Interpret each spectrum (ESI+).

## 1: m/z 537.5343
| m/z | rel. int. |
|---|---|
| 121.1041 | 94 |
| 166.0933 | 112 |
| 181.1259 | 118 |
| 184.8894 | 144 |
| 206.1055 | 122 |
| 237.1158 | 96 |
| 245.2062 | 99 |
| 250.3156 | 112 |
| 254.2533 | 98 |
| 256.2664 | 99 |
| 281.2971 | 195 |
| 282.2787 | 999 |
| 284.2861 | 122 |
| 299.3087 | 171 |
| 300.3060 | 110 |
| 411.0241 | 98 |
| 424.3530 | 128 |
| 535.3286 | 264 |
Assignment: Best ion formula, uncertain: C34H69N2O2+. Retention time: 10.9 min.

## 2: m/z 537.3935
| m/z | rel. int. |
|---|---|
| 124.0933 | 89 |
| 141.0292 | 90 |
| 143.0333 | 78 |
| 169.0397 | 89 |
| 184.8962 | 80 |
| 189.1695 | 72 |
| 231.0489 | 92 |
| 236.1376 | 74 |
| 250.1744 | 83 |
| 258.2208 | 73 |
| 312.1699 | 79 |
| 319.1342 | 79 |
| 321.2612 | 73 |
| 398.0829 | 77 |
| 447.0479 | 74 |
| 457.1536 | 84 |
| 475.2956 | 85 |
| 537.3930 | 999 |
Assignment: Best ion formula, uncertain: C35H53O4+. This scan alone may not settle the call. Retention time: 9.1 min.

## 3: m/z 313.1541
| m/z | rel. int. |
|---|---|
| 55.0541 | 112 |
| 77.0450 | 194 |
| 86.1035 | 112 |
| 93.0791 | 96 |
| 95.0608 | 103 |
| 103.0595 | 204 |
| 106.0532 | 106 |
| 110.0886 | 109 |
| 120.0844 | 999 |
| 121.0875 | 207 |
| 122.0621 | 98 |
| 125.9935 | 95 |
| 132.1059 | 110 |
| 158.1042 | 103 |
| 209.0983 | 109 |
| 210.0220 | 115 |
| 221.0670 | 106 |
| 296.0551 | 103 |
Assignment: Likely formula C18H20N2O3 ([M+H]+, ion C18H21N2O3+). Much of the strong signal is not assigned to this ion. Retention time: 3.7 min.

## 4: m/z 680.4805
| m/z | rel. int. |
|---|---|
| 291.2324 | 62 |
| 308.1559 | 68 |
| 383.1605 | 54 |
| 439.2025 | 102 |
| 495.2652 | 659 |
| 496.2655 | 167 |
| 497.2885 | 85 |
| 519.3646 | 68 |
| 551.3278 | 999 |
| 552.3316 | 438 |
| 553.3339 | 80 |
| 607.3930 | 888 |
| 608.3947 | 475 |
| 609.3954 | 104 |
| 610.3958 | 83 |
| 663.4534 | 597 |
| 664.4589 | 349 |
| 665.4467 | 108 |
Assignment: [M+NH4]+ of C42H63O4P, probably Tris(2,4-di-tert-butylphenyl)phosphate, CC(C)(C)c1ccc(OP(=O)(Oc2ccc(C(C)(C)C)cc2C(C)(C)C)Oc2ccc(C(C)(C)C)cc2C(C)(C)C)c(C(C)(C)C)c1. Likely class: Organic phosphoric acids and derivatives. Retention time: 10.5 min.
Possible structures for C42H63O4P [M+NH4]+ (probability): Tris(2,4-di-tert-butylphenyl)phosphate, CC(C)(C)c1ccc(OP(=O)(Oc2ccc(C(C)(C)C)cc2C(C)(C)C)Oc2ccc(C(C)(C)C)cc2C(C)(C)C)c(C(C)(C)C)c1 0.80; none of these 0.20
Peak assignments: 439.2025: C26H32O4P+; 495.2652: C30H40O4P+; 551.3278: C34H48O4P+; 607.3930: C38H56O4P+ loss of C4H11N; 663.4534: C42H64O4P+ loss of NH3; 664.4589: C42H65O4P+•

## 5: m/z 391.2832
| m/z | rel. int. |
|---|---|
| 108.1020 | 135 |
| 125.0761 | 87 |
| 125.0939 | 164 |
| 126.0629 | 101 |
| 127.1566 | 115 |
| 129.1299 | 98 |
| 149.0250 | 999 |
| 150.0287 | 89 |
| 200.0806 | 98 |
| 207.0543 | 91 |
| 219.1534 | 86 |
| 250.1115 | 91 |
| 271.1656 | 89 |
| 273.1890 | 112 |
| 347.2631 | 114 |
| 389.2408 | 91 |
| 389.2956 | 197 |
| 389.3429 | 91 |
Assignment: Best ion formula, uncertain: C24H39O4+. Much of the strong signal is not assigned to this ion. Retention time: 9.9 min.

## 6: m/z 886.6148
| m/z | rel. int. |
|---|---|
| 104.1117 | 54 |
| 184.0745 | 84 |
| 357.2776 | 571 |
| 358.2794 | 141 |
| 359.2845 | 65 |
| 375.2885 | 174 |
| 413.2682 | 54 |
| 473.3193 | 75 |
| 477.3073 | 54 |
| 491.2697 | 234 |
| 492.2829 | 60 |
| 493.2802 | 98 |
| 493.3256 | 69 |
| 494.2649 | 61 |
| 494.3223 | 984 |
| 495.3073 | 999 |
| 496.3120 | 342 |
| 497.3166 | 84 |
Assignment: Best ion formula, uncertain: C48H89NO11P+. Retention time: 6.4 min.
Peak assignments: 184.0745: C12H10NO+; 357.2776: C24H37O2+; 375.2885: C24H39O3+; 494.3223: C24H49NO7P+; 495.3073: C24H48O8P+

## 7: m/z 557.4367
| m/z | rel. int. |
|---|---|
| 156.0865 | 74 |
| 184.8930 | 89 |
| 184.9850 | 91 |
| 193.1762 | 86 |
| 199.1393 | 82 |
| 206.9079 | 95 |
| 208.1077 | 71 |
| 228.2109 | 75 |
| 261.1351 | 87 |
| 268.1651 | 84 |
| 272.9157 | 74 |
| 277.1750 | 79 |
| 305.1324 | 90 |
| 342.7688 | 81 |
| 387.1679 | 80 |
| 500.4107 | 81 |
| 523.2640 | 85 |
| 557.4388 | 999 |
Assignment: Best ion formula, uncertain: C30H62NaO7+. Another ion of the same compound would help confirm this. Retention time: 10.2 min.

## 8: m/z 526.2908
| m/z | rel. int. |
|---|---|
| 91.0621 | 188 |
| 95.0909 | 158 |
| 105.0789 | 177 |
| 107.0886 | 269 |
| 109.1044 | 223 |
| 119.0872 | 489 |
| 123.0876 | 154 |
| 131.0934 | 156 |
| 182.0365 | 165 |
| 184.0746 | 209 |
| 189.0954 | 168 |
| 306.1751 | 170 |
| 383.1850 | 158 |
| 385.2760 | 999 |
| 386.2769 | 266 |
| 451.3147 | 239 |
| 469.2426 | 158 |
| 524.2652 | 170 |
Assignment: Best ion formula, uncertain: C27H45NO7P+. This scan alone may not settle the call. Retention time: 6.5 min.

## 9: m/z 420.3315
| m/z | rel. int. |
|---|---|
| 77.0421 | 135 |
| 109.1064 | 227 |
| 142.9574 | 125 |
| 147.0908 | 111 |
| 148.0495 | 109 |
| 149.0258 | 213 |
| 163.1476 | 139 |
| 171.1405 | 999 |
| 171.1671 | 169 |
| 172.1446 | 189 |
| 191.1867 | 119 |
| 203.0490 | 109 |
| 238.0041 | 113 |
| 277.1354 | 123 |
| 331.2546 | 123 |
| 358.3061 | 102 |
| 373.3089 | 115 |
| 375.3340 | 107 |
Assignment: Best ion formula, uncertain: C22H46NO6+. This scan alone may not settle the call. Much of the strong signal is not assigned to this ion. Retention time: 8.7 min.

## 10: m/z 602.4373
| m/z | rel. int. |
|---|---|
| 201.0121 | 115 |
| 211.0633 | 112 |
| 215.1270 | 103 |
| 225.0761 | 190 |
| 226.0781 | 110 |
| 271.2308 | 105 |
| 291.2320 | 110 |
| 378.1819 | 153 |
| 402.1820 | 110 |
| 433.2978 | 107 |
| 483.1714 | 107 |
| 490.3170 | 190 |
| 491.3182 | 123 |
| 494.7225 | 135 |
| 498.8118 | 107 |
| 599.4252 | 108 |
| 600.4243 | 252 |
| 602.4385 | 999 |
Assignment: Best ion formula, uncertain: C34H61NNaO6+. This scan alone may not settle the call. Retention time: 10.5 min.

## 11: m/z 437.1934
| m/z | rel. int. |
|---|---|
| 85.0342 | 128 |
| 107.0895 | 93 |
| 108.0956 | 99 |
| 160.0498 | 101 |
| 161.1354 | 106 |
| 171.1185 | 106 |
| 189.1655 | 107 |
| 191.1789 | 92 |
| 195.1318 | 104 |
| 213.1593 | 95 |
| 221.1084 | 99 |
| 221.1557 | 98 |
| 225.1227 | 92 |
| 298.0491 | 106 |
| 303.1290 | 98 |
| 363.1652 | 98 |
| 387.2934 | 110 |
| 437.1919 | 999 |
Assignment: Best ion formula, uncertain: C24H30NaO6+. This scan alone may not settle the call. Retention time: 6.1 min.

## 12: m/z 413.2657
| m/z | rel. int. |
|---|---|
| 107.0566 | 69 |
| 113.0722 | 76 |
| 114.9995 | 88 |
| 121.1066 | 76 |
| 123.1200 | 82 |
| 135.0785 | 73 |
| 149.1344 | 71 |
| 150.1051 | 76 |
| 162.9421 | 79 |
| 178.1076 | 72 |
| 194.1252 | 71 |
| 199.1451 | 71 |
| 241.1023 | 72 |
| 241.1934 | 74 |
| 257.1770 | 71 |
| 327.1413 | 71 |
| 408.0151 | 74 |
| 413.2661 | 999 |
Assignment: Likely formula C24H38O4 ([M+Na]+, ion C24H38NaO4+). Retention time: 6.0 min.

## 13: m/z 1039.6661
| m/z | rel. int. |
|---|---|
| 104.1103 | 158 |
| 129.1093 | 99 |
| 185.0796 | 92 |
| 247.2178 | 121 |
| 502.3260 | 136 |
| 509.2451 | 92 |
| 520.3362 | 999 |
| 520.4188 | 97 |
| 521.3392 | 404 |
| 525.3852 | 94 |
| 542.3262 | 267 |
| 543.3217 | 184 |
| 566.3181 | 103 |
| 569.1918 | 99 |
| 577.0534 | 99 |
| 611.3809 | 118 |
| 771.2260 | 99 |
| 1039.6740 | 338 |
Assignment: Best ion formula, uncertain: C52H101N2O14P2+. Another ion of the same compound would help confirm this. Much of the strong signal is not assigned to this ion. Retention time: 6.6 min.

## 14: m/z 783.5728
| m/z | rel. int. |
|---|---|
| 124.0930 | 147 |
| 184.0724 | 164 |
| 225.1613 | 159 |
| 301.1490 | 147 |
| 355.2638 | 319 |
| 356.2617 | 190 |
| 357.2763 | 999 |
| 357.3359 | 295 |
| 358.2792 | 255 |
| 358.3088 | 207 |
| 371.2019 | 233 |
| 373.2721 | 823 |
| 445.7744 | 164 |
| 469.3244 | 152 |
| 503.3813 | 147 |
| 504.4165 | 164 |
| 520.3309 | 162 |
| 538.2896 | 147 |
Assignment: Best ion formula, uncertain: C48H79O8+. This scan alone may not settle the call. Retention time: 6.5 min.

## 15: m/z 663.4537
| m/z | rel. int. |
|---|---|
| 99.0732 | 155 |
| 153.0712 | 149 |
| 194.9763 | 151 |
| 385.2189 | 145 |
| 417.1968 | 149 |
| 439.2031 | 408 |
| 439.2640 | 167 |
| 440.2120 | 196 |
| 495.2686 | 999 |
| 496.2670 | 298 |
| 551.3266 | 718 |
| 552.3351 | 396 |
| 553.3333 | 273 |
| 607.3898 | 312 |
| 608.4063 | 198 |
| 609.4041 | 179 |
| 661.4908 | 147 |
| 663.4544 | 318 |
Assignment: Likely Tris(2,4-di-tert-butylphenyl)phosphate, CC(C)(C)c1ccc(OP(=O)(Oc2ccc(C(C)(C)C)cc2C(C)(C)C)Oc2ccc(C(C)(C)C)cc2C(C)(C)C)c(C(C)(C)C)c1 or a close isomer (C42H63O4P, [M+H]+). Retention time: 10.4 min.

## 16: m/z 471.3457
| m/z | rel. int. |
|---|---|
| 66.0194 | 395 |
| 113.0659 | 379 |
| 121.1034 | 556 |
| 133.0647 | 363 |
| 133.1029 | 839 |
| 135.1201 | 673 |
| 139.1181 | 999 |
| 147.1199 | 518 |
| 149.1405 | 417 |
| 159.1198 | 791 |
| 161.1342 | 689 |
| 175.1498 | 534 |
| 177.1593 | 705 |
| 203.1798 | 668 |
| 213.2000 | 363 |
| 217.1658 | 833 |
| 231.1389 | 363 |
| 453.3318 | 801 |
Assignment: Composition C30H47O4+; not identified further. Much of the strong signal is not assigned to this ion. Retention time: 7.8 min.

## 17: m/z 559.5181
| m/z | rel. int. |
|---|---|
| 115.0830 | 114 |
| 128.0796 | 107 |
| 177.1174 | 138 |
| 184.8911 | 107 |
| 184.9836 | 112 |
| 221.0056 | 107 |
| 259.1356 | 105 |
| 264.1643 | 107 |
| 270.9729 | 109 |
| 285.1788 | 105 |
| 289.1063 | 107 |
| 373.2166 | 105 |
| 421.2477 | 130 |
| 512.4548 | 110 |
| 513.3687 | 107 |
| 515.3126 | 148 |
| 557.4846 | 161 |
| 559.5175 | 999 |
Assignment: Best ion formula, uncertain: C34H68N2NaO2+. Another ion of the same compound would help confirm this. Retention time: 10.9 min.

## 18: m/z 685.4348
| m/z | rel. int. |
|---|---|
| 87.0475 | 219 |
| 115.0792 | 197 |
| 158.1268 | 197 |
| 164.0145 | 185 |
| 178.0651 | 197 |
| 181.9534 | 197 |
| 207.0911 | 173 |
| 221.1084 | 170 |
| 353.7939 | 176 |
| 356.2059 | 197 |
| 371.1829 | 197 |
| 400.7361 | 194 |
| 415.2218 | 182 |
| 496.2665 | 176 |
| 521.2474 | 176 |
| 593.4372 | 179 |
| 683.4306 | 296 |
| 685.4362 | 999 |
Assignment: Composition C42H63NaO4P+; not identified further. Another ion of the same compound would help confirm this. Much of the strong signal is not assigned to this ion. Retention time: 10.3 min.

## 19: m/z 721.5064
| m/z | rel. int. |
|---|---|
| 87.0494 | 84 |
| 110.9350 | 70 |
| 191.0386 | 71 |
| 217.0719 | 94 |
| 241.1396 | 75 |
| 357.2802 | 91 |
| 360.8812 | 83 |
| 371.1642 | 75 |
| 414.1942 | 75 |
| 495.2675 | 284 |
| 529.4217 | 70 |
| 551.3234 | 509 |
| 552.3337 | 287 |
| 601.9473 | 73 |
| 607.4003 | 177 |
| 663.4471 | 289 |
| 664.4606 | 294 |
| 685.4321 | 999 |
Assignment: Best ion formula, uncertain: C44H70N2O4P+. Another ion of the same compound would help confirm this. Retention time: 10.5 min.

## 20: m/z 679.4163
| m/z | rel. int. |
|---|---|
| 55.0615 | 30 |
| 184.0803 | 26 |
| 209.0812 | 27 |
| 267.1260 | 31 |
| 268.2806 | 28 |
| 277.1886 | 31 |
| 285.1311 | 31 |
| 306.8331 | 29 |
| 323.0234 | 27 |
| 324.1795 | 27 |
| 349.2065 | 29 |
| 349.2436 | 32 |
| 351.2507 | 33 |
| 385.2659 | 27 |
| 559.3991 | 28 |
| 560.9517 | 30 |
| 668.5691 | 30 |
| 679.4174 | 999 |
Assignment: Best ion formula, uncertain: C39H60NaO8+. Another ion of the same compound would help confirm this. Retention time: 8.6 min.

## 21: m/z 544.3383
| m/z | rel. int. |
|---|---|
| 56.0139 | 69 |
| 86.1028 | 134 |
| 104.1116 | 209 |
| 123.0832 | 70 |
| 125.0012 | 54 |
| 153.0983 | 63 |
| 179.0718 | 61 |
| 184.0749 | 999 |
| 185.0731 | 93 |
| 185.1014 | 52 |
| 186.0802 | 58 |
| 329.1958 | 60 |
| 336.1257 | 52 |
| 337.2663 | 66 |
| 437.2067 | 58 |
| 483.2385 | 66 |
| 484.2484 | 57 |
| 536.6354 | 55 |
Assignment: Likely formula C28H50NO7P ([M+H]+, ion C28H51NO7P+). Likely class: Glycerophospholipids. Retention time: 6.7 min.
Peak assignments: 56.0139: C2H2NO+; 184.0749: C12H10NO+

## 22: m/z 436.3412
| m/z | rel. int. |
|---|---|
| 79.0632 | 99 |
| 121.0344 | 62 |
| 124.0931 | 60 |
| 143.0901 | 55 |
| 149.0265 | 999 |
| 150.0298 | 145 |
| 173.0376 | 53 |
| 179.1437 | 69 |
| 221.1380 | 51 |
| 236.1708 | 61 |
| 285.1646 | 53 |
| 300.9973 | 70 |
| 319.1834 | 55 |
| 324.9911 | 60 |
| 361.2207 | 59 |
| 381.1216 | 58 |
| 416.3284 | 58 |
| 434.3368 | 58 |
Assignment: Best ion formula, uncertain: C26H46NO4+. Retention time: 9.9 min.

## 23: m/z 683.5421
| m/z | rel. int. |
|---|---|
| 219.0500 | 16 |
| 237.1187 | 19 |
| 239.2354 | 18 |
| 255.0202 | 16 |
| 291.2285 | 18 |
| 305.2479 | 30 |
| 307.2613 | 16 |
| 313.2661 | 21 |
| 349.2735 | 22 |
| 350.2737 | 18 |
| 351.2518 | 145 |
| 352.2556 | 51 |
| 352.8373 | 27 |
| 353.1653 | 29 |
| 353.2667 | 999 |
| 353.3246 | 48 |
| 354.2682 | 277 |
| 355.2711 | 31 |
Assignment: Composition C38H76NaO8+; not identified further. This scan alone may not settle the call. Retention time: 8.5 min.

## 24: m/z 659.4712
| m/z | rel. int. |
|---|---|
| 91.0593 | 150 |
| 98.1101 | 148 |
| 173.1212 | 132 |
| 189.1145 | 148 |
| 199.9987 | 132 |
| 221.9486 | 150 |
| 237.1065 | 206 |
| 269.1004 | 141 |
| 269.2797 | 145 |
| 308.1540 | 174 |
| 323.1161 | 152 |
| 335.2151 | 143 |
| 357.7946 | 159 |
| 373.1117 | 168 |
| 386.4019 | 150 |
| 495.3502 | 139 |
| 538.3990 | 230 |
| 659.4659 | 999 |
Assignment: Best ion formula, uncertain: C34H68NaO10+. Another ion of the same compound would help confirm this. Retention time: 9.7 min.

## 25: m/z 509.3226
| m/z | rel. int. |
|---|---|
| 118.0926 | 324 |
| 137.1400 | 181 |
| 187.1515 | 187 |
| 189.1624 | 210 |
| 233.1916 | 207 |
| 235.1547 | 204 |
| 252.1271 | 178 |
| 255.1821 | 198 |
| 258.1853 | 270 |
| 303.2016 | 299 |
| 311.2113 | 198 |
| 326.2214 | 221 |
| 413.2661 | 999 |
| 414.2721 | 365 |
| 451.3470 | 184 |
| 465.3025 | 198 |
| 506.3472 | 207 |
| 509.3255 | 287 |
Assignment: No confident formula. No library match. Retention time: 6.0 min.

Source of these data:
Source: Mus musculus
Acquired on: maXis
Study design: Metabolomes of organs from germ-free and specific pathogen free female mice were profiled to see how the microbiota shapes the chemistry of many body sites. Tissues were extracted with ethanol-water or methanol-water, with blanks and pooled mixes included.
Sex: female
Method: extraction methanol-water (1:1); C18 positive ESI
Genotype: specific pathogen free
Extract: methanol-water (1:1)
Health: healthy
Data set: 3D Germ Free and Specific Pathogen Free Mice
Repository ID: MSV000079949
